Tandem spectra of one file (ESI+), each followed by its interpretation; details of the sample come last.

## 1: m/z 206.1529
{"peaks": [[105.0690, 100, "C8H9+"], [103.0524, 44, "C8H7+"], [79.0554, 22, "C6H7+"], [162.0629, 10], [106.0721, 10], [177.1037, 10], [107.0598, 9], [149.1277, 9], [122.0925, 8], [124.9644, 8], [123.0983, 8], [154.9708, 7], [149.0573, 7], [166.0959, 6], [152.0622, 6], [104.0582, 6], [118.0673, 6], [159.0806, 4]]}
Which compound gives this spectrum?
Composition C13H20NO+; not identified further. This scan alone may not settle the call. Confidence 0.96. RT = 8.8 min

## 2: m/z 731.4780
{"peaks": [[195.0023, 100, "C3H9NaO6P+"], [731.4827, 32, "C37H73NaO10P+ precursor"], [538.4938, 23], [563.4980, 21], [591.5312, 20], [137.1329, 18, "C10H17+"], [537.4852, 16], [589.5495, 15], [559.4652, 14], [406.3166, 14], [589.5124, 12], [561.5095, 12], [121.0986, 12], [81.0704, 11, "C6H9+"], [225.2121, 11], [578.5240, 10], [549.9044, 10], [592.5374, 10], [253.2579, 10], [197.0015, 10], [405.2849, 10], [149.0162, 9]]}
Which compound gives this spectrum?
Ion formula probably C37H73NaO10P+. RT = 8.9 min

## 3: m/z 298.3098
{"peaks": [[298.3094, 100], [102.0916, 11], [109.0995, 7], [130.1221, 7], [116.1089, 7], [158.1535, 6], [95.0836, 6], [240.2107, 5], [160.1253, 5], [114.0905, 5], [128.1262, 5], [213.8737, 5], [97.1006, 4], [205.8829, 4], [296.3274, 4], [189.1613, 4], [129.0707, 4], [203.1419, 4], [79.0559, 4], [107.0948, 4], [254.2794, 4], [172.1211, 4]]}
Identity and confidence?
Ion formula probably C19H40NO+. RT = 9.0 min

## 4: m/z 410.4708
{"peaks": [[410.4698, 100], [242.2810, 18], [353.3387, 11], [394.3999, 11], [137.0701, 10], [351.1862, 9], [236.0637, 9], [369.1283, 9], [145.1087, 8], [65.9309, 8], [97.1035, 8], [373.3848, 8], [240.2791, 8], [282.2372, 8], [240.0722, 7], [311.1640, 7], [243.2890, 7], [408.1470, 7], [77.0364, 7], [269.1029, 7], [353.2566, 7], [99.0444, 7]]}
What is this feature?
Ion formula probably C28H60N+. This scan alone may not settle the call. RT = 9.2 min

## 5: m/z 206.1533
{"peaks": [[105.0696, 100, "C8H9+"], [103.0544, 26, "C8H7+"], [106.0724, 10], [122.1430, 7], [132.0574, 6], [51.9638, 6], [104.0578, 6], [124.0883, 6], [164.1089, 6, "C10H14NO+ (loss of C3H6)"], [121.0489, 5], [179.1545, 5], [149.0297, 5], [71.1047, 5], [107.0825, 5], [176.9742, 4], [177.1249, 4], [121.0252, 4], [148.0809, 4], [79.0523, 4], [147.0210, 4], [77.0388, 4], [160.0499, 4]]}
Annotation?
Composition C13H20NO+; not identified further. This scan alone may not settle the call. Confidence 0.98. RT = 9.3 min

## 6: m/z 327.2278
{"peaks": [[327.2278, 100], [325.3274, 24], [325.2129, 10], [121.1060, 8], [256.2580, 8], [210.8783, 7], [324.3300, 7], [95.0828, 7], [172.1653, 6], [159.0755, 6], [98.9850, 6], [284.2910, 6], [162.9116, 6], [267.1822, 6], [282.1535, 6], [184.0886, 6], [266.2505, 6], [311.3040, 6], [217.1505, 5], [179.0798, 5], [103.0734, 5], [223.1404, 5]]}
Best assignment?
Composition C20H32NaO2+; not identified further. Another ion of the same compound would help confirm this. RT = 9.5 min

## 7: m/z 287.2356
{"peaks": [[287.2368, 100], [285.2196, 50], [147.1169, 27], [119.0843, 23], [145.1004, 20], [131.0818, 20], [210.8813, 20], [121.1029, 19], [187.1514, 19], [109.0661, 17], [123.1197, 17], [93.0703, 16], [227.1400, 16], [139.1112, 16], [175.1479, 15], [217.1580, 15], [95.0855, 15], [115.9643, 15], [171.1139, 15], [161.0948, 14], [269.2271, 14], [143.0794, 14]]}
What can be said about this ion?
Ion formula probably C20H31O+. RT = 9.7 min

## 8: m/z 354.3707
{"peaks": [[354.3710, 100, "C23H48NO+ precursor"], [284.2928, 38, "C18H38NO+ (loss of C5H10)"], [285.2961, 14], [312.3223, 5], [102.0902, 5, "C5H12NO+"], [97.1034, 4], [144.1357, 4], [186.1820, 4], [139.1121, 4, "C9H15O+"], [286.3058, 4], [88.0754, 3, "C4H10NO+"], [116.1099, 3], [149.1252, 3], [352.3864, 3], [181.1580, 3, "C12H21O+"], [228.2330, 3, "C14H30NO+"], [85.1037, 3], [259.2044, 3], [173.1814, 3], [201.2093, 3], [233.1134, 3], [144.9913, 3]]}
What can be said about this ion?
Ion C23H48NO+, likely [M+H]+ of C23H47NO; structure open. Confidence 0.74. RT = 9.9 min.
Chance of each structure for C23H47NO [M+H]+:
- amylamine-C18:0, CCCCCCCCCCCCCCCCCC(=O)NCCCCC (10%)
- N-(3-methylbutyl)octadecanamide, CCCCCCCCCCCCCCCCCC(=O)NCCC(C)C (7%)
- not listed (83%)

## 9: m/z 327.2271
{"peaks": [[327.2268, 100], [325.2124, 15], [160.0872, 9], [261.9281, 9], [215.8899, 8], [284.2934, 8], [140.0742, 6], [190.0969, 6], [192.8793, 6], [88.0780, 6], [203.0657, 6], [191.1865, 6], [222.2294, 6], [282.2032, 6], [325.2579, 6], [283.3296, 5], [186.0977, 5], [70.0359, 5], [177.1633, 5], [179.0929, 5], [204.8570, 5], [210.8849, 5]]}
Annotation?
Ion formula probably C20H32NaO2+. Another ion of the same compound would help confirm this. RT = 10.1 min

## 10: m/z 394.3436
{"peaks": [[394.3444, 100, "C28H44N+ precursor"], [322.2503, 13, "C23H32N+ (loss of C5H12)"], [134.0959, 11, "C9H12N+"], [323.2556, 6], [135.0991, 2], [324.2599, 1]]}
Which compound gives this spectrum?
[M+H]+ of C28H43N, probably DODPA, CC(C)(C)CC(C)(C)c1ccc(Nc2ccc(C(C)(C)CC(C)(C)C)cc2)cc1. Class: Benzene and substituted derivatives. Confidence 0.70. RT = 10.1 min.
Chance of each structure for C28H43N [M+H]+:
- DODPA, CC(C)(C)CC(C)(C)c1ccc(Nc2ccc(C(C)(C)CC(C)(C)C)cc2)cc1 (70%)
- CCCCCC(C)(C)c1ccc(Nc2ccc(C(C)(C)CCCCC)cc2)cc1 (12%)
- CCC(C)(C)C(C)(C)c1ccc(Nc2ccc(C(C)(C)C(C)(C)CC)cc2)cc1 (4%)
- not listed (14%)

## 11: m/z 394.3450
{"peaks": [[394.3451, 100, "C28H44N+ precursor"], [134.0961, 19, "C9H12N+"], [322.2508, 13, "C23H32N+ (loss of C5H12)"], [323.2558, 6], [135.0989, 1], [324.2603, 1], [251.1647, 1]]}
Identity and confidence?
[M+H]+ of C28H43N, probably DODPA, CC(C)(C)CC(C)(C)c1ccc(Nc2ccc(C(C)(C)CC(C)(C)C)cc2)cc1. Class: Benzene and substituted derivatives. Confidence 0.71. RT = 10.1 min.
Chance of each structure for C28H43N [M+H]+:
- DODPA, CC(C)(C)CC(C)(C)c1ccc(Nc2ccc(C(C)(C)CC(C)(C)C)cc2)cc1 (71%)
- CCCCCC(C)(C)c1ccc(Nc2ccc(C(C)(C)CCCCC)cc2)cc1 (12%)
- CCC(C)(C)C(C)(C)c1ccc(Nc2ccc(C(C)(C)C(C)(C)CC)cc2)cc1 (4%)
- not listed (13%)

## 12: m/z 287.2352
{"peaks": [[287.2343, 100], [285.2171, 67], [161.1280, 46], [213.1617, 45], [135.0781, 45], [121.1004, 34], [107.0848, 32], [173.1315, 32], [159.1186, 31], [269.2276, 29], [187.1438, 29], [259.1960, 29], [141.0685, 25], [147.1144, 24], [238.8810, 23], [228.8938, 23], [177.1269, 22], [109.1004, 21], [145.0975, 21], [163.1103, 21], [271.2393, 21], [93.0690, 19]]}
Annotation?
Formula candidates: C15H31N2O3+ 0.24. RT = 10.2 min

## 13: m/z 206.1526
{"peaks": [[105.0695, 100, "C8H9+"], [103.0536, 39, "C8H7+"], [106.0731, 20], [79.0520, 5], [146.0891, 5], [148.0876, 4], [94.0657, 4, "C6H8N+"], [106.0961, 4], [206.1550, 4, "C13H20NO+ precursor"], [122.0437, 4], [121.0269, 4], [188.1502, 4], [162.1280, 4], [102.0883, 4], [123.0687, 3], [144.9693, 3], [79.0697, 3], [120.0906, 3], [122.0923, 3], [47.0599, 3], [173.0815, 3], [104.0552, 3]]}
Best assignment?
Composition C13H20NO+; not identified further. This scan alone may not settle the call. Confidence 0.97. RT = 10.4 min

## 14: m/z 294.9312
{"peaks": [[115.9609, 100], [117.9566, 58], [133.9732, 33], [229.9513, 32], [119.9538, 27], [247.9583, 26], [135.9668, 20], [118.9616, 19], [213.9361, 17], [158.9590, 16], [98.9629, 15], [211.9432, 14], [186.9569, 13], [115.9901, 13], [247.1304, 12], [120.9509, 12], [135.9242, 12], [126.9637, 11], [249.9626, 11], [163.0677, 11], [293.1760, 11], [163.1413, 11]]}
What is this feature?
Likely inorganic or metal-containing ion. This scan alone may not settle the call. Confidence 0.66. RT = 12.0 min

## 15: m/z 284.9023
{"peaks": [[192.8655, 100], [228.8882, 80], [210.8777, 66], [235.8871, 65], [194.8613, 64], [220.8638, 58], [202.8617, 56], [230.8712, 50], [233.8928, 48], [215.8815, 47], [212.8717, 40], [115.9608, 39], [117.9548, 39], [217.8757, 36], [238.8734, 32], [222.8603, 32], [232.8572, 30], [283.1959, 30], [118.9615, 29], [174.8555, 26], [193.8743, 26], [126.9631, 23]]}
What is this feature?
Likely inorganic or metal-containing ion. Confidence 0.80. RT = 12.4 min

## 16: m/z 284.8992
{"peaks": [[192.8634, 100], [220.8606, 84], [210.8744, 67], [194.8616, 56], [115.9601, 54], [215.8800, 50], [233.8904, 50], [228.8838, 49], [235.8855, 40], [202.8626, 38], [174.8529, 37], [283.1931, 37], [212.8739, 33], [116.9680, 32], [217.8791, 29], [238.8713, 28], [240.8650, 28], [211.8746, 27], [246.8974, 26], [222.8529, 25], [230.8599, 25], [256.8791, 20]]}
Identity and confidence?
Likely inorganic or metal-containing ion. Confidence 0.80. RT = 12.9 min

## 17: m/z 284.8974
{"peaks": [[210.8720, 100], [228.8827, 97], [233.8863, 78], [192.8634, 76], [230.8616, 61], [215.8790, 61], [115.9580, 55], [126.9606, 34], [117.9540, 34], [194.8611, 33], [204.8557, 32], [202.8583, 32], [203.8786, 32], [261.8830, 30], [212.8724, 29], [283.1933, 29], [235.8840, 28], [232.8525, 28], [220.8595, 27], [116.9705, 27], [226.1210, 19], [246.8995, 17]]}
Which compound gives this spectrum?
Likely inorganic or metal-containing ion. Confidence 0.80. RT = 13.4 min

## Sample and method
Source given for the study: environmental samples
Acquired on: maXis
Preparation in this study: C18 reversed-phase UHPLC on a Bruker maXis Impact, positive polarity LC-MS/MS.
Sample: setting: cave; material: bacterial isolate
Dataset: Cave Bacteria Metabolic Profiling
